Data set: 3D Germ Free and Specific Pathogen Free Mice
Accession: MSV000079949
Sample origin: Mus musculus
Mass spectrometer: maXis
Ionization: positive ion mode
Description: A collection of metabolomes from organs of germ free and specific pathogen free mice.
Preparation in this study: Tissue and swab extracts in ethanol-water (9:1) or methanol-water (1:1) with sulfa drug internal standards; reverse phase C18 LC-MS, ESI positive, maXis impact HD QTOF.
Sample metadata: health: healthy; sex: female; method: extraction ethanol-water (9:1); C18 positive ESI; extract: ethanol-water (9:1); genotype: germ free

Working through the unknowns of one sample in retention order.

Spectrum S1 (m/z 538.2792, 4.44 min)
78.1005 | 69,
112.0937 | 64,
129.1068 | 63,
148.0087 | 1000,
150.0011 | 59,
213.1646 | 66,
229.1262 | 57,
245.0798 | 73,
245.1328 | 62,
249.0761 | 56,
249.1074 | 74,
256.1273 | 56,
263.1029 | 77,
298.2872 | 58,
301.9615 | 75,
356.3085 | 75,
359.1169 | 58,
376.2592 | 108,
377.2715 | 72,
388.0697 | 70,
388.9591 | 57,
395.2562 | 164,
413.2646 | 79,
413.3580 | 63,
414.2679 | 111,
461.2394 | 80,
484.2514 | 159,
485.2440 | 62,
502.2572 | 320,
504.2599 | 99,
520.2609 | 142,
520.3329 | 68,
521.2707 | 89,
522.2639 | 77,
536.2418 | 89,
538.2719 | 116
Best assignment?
C26H45NNaO7S+; most likely C26H45NO7S as [M+Na]+. No structure assigned.

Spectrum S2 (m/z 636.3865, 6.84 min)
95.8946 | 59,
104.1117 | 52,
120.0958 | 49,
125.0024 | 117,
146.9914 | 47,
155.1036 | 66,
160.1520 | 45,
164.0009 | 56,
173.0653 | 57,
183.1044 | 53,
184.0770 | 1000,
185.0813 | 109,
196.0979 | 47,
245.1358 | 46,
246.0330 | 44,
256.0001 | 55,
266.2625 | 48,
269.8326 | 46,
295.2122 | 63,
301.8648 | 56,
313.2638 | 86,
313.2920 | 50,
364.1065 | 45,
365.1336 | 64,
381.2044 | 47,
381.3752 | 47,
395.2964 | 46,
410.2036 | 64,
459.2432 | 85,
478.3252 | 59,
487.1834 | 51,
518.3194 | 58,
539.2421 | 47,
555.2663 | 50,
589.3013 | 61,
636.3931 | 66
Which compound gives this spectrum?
Ion formula probably C31H59NO10P+.

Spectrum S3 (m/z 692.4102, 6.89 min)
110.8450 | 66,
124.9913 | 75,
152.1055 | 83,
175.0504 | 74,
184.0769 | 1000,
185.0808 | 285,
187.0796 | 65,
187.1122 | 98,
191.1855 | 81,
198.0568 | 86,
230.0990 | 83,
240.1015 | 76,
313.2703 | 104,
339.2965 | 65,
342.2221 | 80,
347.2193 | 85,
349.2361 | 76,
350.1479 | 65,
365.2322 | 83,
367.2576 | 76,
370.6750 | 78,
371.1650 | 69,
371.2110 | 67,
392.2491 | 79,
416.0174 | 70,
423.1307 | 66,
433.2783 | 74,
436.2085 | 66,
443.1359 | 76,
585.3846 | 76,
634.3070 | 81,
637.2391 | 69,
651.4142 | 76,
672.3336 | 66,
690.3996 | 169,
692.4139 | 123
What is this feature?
Ion formula probably C34H63NO11P+. This scan alone may not settle the call.

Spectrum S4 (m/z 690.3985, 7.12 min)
115.1551 | 57,
124.0286 | 49,
137.0650 | 54,
142.9611 | 54,
159.0796 | 52 (C11H11O+),
184.0760 | 1000,
187.0822 | 50,
191.1496 | 53,
198.0930 | 49,
199.0902 | 52,
216.1747 | 65 (C15H22N+),
264.1807 | 49 (C12H26NO5+),
279.1587 | 54 (C16H23O4+),
288.1811 | 58 (C14H26NO5+),
311.2719 | 49 (C23H35+),
313.2848 | 70,
317.1774 | 51,
322.0602 | 66,
339.2937 | 63,
368.0044 | 53,
385.1730 | 77,
389.2253 | 53,
393.2608 | 118,
394.2297 | 57,
405.3062 | 50,
437.2634 | 53,
507.3268 | 66,
517.2355 | 56,
541.1868 | 54,
551.3593 | 50 (C31H51O8+),
631.3221 | 82 (C31H52O11P+ (loss of C3H9N)),
631.3885 | 62,
632.3167 | 111 (C30H51NO11P+ (loss of C4H10)),
675.4053 | 61,
687.3896 | 53,
690.3884 | 159
Identity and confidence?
A weak lead: PC 26:4;O3, C34H60NO11P, [M+H]+. This scan alone may not settle the call.

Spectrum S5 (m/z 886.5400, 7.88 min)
121.0099 | 79,
156.0429 | 67 (C3H11NO4P+),
160.0862 | 60,
161.1644 | 73,
164.9309 | 60,
180.8943 | 69,
184.0755 | 1000,
185.0763 | 107,
185.1035 | 86,
253.1261 | 68,
253.1514 | 80,
269.2216 | 118,
285.0139 | 62,
289.2513 | 70 (C20H33O+),
329.2085 | 62 (C14H34O6P+),
339.2852 | 62,
341.3020 | 129,
371.1756 | 69 (C22H28O3P+),
371.2062 | 76 (C19H31O7+),
393.2587 | 61 (C30H33+),
496.3352 | 64,
505.3550 | 70 (C30H49O6+),
531.3598 | 78 (C32H52O4P+),
537.3945 | 152,
539.3909 | 70 (C31H55O7+),
547.3444 | 62 (C28H51O10+),
595.4005 | 67,
617.1954 | 86,
627.5238 | 149,
627.5889 | 61,
632.3795 | 63,
869.5394 | 61,
882.4714 | 68,
883.5165 | 69,
884.5185 | 89,
886.5361 | 112 (precursor)
What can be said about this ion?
Ion formula probably C46H81NO13P+. This scan alone may not settle the call.

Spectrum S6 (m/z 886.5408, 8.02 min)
95.0923 | 80,
121.1106 | 64,
184.0762 | 1000,
185.0871 | 124,
201.0977 | 63,
248.9910 | 62,
269.2382 | 69,
339.2926 | 95,
344.2324 | 70,
370.1771 | 80 (C18H29NO5P+),
371.2028 | 63 (C26H27O2+),
374.1384 | 68,
380.0791 | 63,
395.3156 | 86 (C24H43O4+),
421.2635 | 72,
431.0875 | 69,
435.4029 | 70,
445.2887 | 71,
513.3546 | 69,
518.2438 | 73,
535.2007 | 62,
537.3535 | 65 (C27H54O8P+),
537.3927 | 136,
540.3914 | 74 (C30H54NO7+),
549.3419 | 63,
627.5251 | 224,
633.4053 | 72,
661.4294 | 69,
669.3053 | 62,
717.5446 | 73 (C40H78O8P+),
832.5884 | 66,
852.5263 | 69,
866.5081 | 79,
882.5128 | 68,
884.5246 | 190,
886.5370 | 176 (precursor)
Best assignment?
Ion formula probably C46H81NO13P+.
Candidates for C46H80NO13P [M+H]+, with the chance of each: CCCCCC(O)C=CC1C(O)CC(O)C1CC(=O)CCCCC(=O)OCC(COP(=O)([O-])OCC[N+](C)(C)C)OC(=O)CCCCCCCCc1oc(CCC)c(C)c1C, p=0.08; CCCCCC(O)C=CC1OC(O)CC(O)C1CC=CCCCC(=O)OC(COC(=O)CCCCCCCCc1oc(CCC)c(C)c1C)COP(=O)([O-])OCC[N+](C)(C)C, p=0.06; CCCCCC(O)C=CC1C(O)CC(O)C1CC(=O)CCCCC(=O)OC(COC(=O)CCCCCCCCc1oc(CCC)c(C)c1C)COP(=O)([O-])OCC[N+](C)(C)C, p=0.06; CCCCCC(O)C=CC1OC(O)CC(O)C1CC=CCCCC(=O)OCC(COP(=O)([O-])OCC[N+](C)(C)C)OC(=O)CCCCCCCCc1oc(CCC)c(C)c1C, p=0.04; not listed, p=0.76

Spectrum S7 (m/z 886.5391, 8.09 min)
105.0711 | 79,
122.0421 | 81,
125.0067 | 124,
177.0467 | 70,
184.0757 | 1000,
185.0798 | 102,
201.1287 | 82,
249.2545 | 72,
339.3014 | 77,
341.3029 | 157 (C21H41O3+),
369.1615 | 78,
373.2584 | 85 (C20H37O6+),
410.1587 | 70,
421.3043 | 79,
438.3362 | 73,
525.2224 | 73 (C26H38O9P+),
531.4272 | 86 (C30H59O7+),
537.3900 | 219 (C28H58O7P+),
538.3941 | 76,
539.3915 | 72,
550.2368 | 70,
627.5325 | 286 (C41H71O4+),
628.5362 | 91,
630.2075 | 77,
660.9949 | 74,
739.1639 | 70,
744.4859 | 88,
826.4823 | 72 (C43H73NO12P+ (loss of C3H8O)),
830.4359 | 74,
848.5117 | 77,
868.5177 | 125,
871.6464 | 79,
882.5037 | 85,
883.5034 | 102,
884.5138 | 246,
884.6003 | 78
Best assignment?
Ion formula probably C46H81NO13P+. This scan alone may not settle the call.

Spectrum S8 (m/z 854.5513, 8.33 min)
97.0816 | 83,
104.1138 | 57,
114.9270 | 51,
147.1192 | 55,
165.1126 | 54 (C7H17O4+),
184.0753 | 1000,
185.0785 | 48,
223.8998 | 58,
237.1628 | 70,
238.9509 | 56,
313.2778 | 62,
314.2849 | 51 (C22H36N+),
317.1245 | 76 (C14H21O8+),
336.1451 | 48 (C17H22NO6+),
337.1079 | 84 (C20H17O5+),
343.1826 | 54,
458.2132 | 48,
496.3477 | 65,
511.2136 | 48,
537.3920 | 133,
537.4357 | 67 (C29H61O8+),
538.3966 | 106,
555.0507 | 59,
603.5297 | 59,
637.4732 | 56,
659.4125 | 57,
662.3304 | 49,
670.4828 | 65,
724.4203 | 55 (C38H63NO10P+),
795.4827 | 64 (C43H72O11P+ (loss of C3H9N)),
820.4996 | 60,
838.5580 | 74,
850.5188 | 81,
852.4719 | 50,
852.5251 | 96,
854.5464 | 174 (precursor)
Best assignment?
Ion formula probably C46H81NO11P+.
Candidates for C46H80NO11P [M+H]+, with the chance of each: PC(18:4(6Z,9Z,12Z,15Z)/PGF1alpha), CCC=CCC=CCC=CCC=CCCCCC(=O)OCC(COP(=O)([O-])OCC[N+](C)(C)C)OC(=O)CCCCCCC1C(O)CC(O)C1C=CC(O)CCCCC, p=0.10; CCC=CCC(O)C=CC1C2CC(OO2)C1CC=CCCCC(=O)OC(COC(=O)CCCCCCCC=CCCCCCCCC)COP(=O)([O-])OCC[N+](C)(C)C, p=0.04; not listed, p=0.86

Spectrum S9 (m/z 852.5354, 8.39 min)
96.0952 | 78,
125.0114 | 62,
133.0712 | 65,
142.0335 | 89,
146.0796 | 66,
155.1879 | 79,
184.0763 | 1000,
185.0786 | 110,
195.1388 | 61 (C12H19O2+),
222.8809 | 70,
233.1759 | 65 (C12H25O4+),
275.9633 | 61,
326.2803 | 62,
335.2166 | 78,
337.2213 | 70 (C16H33O7+),
338.2039 | 63,
342.3069 | 107,
344.1593 | 61,
370.2214 | 67 (C19H32NO6+),
381.2356 | 65,
398.1989 | 63,
537.3958 | 426 (C35H53O4+),
538.3989 | 216,
538.4764 | 68,
539.4006 | 134,
550.8815 | 68,
708.4484 | 68 (C35H67NO11P+),
736.9728 | 70,
793.4541 | 88,
796.4875 | 81,
834.5338 | 64,
836.5505 | 92,
837.5646 | 76,
850.5155 | 92,
852.5280 | 104,
852.5426 | 175 (precursor)
Which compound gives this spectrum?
Ion formula probably C46H79NO11P+.
Candidates for C46H78NO11P [M+H]+, with the chance of each: CCC=CCC=CCC=CCC=CCC(O)C(O)CCCC(=O)OC(COC(=O)CCCCCCCCc1oc(CCC)c(C)c1C)COP(=O)([O-])OCC[N+](C)(C)C, p=0.10; CCC=CCC=CCC=CCC=CCC(O)C(O)CCCC(=O)OCC(COP(=O)([O-])OCC[N+](C)(C)C)OC(=O)CCCCCCCCc1oc(CCC)c(C)c1C, p=0.09; not listed, p=0.81

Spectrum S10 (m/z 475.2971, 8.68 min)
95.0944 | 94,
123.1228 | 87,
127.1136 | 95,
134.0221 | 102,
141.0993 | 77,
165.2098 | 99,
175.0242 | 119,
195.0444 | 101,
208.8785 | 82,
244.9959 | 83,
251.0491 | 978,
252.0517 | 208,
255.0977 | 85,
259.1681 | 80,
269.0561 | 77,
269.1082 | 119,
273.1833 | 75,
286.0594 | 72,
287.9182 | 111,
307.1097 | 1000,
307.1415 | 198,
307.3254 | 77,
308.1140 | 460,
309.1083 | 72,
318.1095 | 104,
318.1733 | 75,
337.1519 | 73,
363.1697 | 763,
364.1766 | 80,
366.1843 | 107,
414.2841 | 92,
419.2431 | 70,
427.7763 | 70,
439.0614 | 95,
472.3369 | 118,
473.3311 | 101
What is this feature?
Ion formula probably C28H44O4P+.

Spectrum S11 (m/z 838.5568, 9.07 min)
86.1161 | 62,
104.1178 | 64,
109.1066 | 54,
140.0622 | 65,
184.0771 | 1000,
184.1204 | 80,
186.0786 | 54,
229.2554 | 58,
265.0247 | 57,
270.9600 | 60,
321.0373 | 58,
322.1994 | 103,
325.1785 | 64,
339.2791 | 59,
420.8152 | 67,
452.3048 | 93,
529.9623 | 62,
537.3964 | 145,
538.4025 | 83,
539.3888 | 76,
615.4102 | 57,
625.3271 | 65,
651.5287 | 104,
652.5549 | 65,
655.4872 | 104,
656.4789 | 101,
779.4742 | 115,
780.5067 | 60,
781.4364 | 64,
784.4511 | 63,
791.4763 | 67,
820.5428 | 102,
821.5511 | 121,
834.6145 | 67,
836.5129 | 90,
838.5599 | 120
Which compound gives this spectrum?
Ion formula probably C46H81NO10P+.

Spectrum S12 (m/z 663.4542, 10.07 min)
87.0513 | 113,
121.1044 | 73,
147.0591 | 70,
177.1107 | 75,
190.9165 | 66,
233.1833 | 78,
261.1691 | 74,
293.1737 | 67,
317.1463 | 61,
328.0747 | 75,
337.0281 | 62,
371.4260 | 63,
383.1445 | 115,
384.1496 | 73,
385.1934 | 61 (C23H30O3P+),
438.9120 | 67,
439.2013 | 178 (C26H32O4P+),
439.4952 | 70,
440.2108 | 176 (C26H33O4P+•),
477.6923 | 64,
495.2647 | 1000 (C30H40O4P+),
496.1476 | 62,
496.2705 | 479,
497.2827 | 100 (C30H42O4P+),
551.2357 | 65,
551.3257 | 847 (C34H48O4P+),
552.3290 | 467,
553.3326 | 108,
592.3800 | 65,
607.3906 | 397 (C38H56O4P+ (loss of C4H8)),
608.3954 | 239 (C38H57O4P+•),
609.4016 | 117,
660.4962 | 72,
661.4497 | 172,
661.9531 | 203,
663.4527 | 392
Identity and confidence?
[M+H]+ of C42H63O4P, probably Tris(2,4-di-tert-butylphenyl)phosphate, CC(C)(C)c1ccc(OP(=O)(Oc2ccc(C(C)(C)C)cc2C(C)(C)C)Oc2ccc(C(C)(C)C)cc2C(C)(C)C)c(C(C)(C)C)c1.
Candidates for C42H63O4P [M+H]+, with the chance of each: Tris(2,4-di-tert-butylphenyl)phosphate, CC(C)(C)c1ccc(OP(=O)(Oc2ccc(C(C)(C)C)cc2C(C)(C)C)Oc2ccc(C(C)(C)C)cc2C(C)(C)C)c(C(C)(C)C)c1, p=0.79; not listed, p=0.21

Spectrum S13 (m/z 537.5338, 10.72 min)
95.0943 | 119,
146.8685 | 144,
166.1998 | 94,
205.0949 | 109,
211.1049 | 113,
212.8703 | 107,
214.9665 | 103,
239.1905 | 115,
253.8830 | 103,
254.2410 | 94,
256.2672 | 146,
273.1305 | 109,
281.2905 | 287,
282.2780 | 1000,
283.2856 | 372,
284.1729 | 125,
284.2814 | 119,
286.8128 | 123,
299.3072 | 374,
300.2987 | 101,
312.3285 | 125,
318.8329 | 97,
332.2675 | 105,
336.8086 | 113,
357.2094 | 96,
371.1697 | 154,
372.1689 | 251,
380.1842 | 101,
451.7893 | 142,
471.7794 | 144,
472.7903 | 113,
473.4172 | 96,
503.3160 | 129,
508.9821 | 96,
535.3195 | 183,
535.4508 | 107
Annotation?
Ion formula probably C34H69N2O2+. Some main peaks are unassigned, so the spectrum may be mixed.

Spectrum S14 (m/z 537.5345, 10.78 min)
82.9659 | 102,
99.0877 | 79,
115.0786 | 83,
135.0043 | 97,
185.8855 | 80,
200.0173 | 102,
203.0713 | 83,
204.9900 | 65,
209.9229 | 62,
235.2478 | 67,
254.2479 | 69 (C16H32NO+),
255.7588 | 86,
256.2634 | 194 (C16H34NO+),
258.0336 | 80,
278.1639 | 65,
281.2965 | 286 (C18H37N2+),
282.2801 | 1000 (C18H36NO+),
282.3193 | 75,
282.9617 | 63,
283.2853 | 140,
285.1494 | 70,
285.3374 | 87,
299.3059 | 470 (C18H39N2O+),
299.3519 | 93,
311.3603 | 65,
325.2151 | 70,
363.7912 | 98,
368.1311 | 74,
370.9665 | 80,
381.8146 | 71,
475.3759 | 67,
490.4056 | 63,
499.2847 | 66,
535.3176 | 123,
535.5013 | 88,
537.5270 | 96
Identity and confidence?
C34H69N2O2+; most likely C34H68N2O2 as [M+H]+. No structure assigned.
Candidates for C34H68N2O2 [M+H]+, with the chance of each: N-[2-(hexadecanoylamino)ethyl]hexadecanamide, CCCCCCCCCCCCCCCC(=O)NCCNC(=O)CCCCCCCCCCCCCCC, p=0.29; 2-hexyl-N-[2-(2-hexyldecanoylamino)ethyl]decanamide, CCCCCCCCC(CCCCCC)C(=O)NCCNC(=O)C(CCCCCC)CCCCCCCC, p=0.05; not listed, p=0.66

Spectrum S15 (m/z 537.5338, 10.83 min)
88.0842 | 30,
133.0879 | 31,
144.1089 | 35,
169.0073 | 31,
177.0892 | 38,
219.0042 | 29,
224.0663 | 47,
225.8760 | 34,
229.0899 | 29,
233.0118 | 40,
246.0578 | 31,
255.2531 | 35,
256.2621 | 68 (C16H34NO+),
257.2610 | 31,
281.2969 | 199,
282.2789 | 1000 (C18H36NO+),
283.2823 | 275,
284.2861 | 46,
284.3203 | 34,
291.8439 | 28,
293.2446 | 28,
299.3050 | 228 (C18H39N2O+),
300.3103 | 96,
310.3081 | 50,
336.8026 | 29,
342.0529 | 32,
362.1593 | 33,
363.7974 | 31,
371.1617 | 79,
372.4067 | 29,
382.9488 | 35,
402.2604 | 34,
477.2396 | 30,
489.8059 | 29,
535.3643 | 47,
537.5323 | 44 (precursor)
Identity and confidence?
Ion formula probably C34H69N2O2+. This scan alone may not settle the call.
Candidates for C34H68N2O2 [M+H]+, with the chance of each: N-[2-(hexadecanoylamino)ethyl]hexadecanamide, CCCCCCCCCCCCCCCC(=O)NCCNC(=O)CCCCCCCCCCCCCCC, p=0.22; 2-hexyl-N-[2-(2-hexyldecanoylamino)ethyl]decanamide, CCCCCCCCC(CCCCCC)C(=O)NCCNC(=O)C(CCCCCC)CCCCCCCC, p=0.05; not listed, p=0.73
